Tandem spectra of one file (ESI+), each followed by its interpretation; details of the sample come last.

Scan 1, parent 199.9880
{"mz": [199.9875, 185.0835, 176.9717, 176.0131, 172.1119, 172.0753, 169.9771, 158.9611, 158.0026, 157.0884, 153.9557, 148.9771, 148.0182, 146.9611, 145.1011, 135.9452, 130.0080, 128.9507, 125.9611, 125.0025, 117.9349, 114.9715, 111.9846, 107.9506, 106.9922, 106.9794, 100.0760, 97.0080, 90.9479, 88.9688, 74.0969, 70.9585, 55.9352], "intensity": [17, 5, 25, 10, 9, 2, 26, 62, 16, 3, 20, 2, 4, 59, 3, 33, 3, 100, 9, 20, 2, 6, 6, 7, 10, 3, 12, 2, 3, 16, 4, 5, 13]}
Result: Likely inorganic or metal-containing ion. RT 7.7 min.

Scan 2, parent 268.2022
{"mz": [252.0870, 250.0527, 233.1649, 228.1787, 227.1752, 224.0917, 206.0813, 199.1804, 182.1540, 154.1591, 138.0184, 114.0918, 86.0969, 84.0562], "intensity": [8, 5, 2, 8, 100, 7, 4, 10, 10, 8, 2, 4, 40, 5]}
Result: Tentative composition C14H26N3O2+. This scan alone may not settle the call. RT 7.8 min.
Peak assignments: 227.1752 C12H23N2O2+ (loss of C2H3N) | 199.1804 C11H23N2O+ (loss of C3H3NO) | 182.1540 C11H20NO+ (loss of C3H6N2O) | 154.1591 C10H20N+ | 86.0969 C5H12N+ | 84.0562 C3H6N3+

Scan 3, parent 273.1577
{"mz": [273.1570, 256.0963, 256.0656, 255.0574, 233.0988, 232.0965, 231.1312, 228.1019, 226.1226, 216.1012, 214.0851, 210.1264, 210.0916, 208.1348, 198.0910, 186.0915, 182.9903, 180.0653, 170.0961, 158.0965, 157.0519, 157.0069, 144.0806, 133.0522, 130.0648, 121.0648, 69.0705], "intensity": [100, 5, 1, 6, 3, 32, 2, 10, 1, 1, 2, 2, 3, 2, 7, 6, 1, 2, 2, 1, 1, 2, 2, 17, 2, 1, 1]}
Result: Composition C14H22N2NaO2+; not identified further. This ion alone may not settle the call. RT 7.7 min.

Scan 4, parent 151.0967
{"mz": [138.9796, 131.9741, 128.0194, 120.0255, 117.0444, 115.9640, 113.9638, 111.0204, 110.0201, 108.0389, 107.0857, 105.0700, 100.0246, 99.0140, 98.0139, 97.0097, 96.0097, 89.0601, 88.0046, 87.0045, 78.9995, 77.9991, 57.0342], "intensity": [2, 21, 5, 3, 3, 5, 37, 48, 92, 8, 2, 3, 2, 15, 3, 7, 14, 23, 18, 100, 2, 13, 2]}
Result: Tentative composition C6H15O4+. Some main peaks are unassigned, so the spectrum may be mixed. RT 7.7 min.

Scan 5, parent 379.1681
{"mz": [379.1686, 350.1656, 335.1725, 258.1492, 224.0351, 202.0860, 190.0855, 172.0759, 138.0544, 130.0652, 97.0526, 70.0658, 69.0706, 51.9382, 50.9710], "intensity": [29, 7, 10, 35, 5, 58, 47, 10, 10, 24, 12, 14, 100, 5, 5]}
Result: Ranked ion formulas (unconfirmed): C19H27N2O4S+ (84% of fragment height). By mass alone: 130.0652 C9H8N+, 70.0658 C4H8N+, 69.0706 C5H9+. RT 7.8 min.

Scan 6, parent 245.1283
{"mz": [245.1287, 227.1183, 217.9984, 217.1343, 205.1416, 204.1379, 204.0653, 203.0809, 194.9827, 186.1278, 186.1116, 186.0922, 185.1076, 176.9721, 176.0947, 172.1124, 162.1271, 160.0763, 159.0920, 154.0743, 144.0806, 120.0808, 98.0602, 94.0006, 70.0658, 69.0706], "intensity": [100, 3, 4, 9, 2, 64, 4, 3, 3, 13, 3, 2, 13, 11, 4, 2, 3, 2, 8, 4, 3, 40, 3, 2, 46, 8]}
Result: Composition C14H17N2O2+; not identified further. Class: Carboxylic acids and derivatives. RT 7.9 min.
Possible structures (probability): 34% cyclo(L-Phe-D-Pro), O=C1NC(Cc2ccccc2)C(=O)N2CCCC12 as [M+H]+ | 7% Prolylyphenylalanine, O=C(O)C(Cc1ccccc1)NC(=O)C1CCCN1 as [M+H-H2O]+ | 59% other
Peak assignments: 245.1287 C14H17N2O2+ (precursor) | 227.1183 C14H15N2O+ (loss of H2O) | 217.1343 C13H17N2O+ (loss of CO) | 203.0809 C11H11N2O2+ (loss of C3H6) | 186.1278 C13H16N+ (loss of CHNO2) | 185.1076 C12H13N2+ (loss of C2H4O2) | 162.1271 C11H16N+ (loss of C3HNO2) | 159.0920 C10H11N2+ (loss of C4H6O2) | 144.0806 C10H10N+ | 120.0808 C8H10N+ | 98.0602 C5H8NO+ | 70.0658 C4H8N+ | 69.0706 C5H9+

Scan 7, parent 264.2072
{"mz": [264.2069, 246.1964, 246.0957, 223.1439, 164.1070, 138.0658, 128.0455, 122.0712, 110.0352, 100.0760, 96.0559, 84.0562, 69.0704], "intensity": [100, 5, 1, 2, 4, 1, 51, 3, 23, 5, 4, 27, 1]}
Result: Composition C15H26N3O+; not identified further. This ion alone may not settle the call. RT 7.8 min.
Peak assignments: 264.2069 C15H26N3O+ (precursor) | 246.1964 C15H24N3+ (loss of H2O) | 164.1070 C10H14NO+ | 122.0712 C6H8N3+ | 110.0352 C4H4N3O+ | 100.0760 C5H10NO+ | 96.0559 C4H6N3+ | 84.0562 C3H6N3+

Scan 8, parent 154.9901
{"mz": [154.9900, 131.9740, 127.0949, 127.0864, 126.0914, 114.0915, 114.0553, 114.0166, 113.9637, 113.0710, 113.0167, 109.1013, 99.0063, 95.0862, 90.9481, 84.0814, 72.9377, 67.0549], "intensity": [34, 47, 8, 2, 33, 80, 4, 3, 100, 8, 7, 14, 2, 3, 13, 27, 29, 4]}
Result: Likely iron adduct ion: FeC4H7N2O+. RT 7.8 min.

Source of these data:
Listed for the study as a whole: Maribacter ulvicola strain DSM 15366, Algoriphagus sp. PR1, Zobellia uliginosa, Labrenzia sp. 011
This injection: extract: SPE with methanol steps (20, 50, 100%); medium: marine broth
Title: SPE extracts of four marine bacteria cultured in marine broth
Keywords: Marine bacteria
